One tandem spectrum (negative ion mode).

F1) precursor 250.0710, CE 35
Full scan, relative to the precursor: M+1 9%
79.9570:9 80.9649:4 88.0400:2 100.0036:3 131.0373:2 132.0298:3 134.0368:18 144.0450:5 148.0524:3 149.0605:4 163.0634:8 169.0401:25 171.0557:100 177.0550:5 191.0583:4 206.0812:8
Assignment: Best ion formula, uncertain: C12H12NO5-. Some main peaks are unassigned, so the spectrum may be mixed. Retention 5.7 min.

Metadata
Instrument: Thermo Orbitrap Exploris 480
Preparation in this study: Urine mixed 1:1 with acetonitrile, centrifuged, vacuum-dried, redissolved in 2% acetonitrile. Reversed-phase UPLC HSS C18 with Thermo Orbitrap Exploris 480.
Run type: pooled QC
Sample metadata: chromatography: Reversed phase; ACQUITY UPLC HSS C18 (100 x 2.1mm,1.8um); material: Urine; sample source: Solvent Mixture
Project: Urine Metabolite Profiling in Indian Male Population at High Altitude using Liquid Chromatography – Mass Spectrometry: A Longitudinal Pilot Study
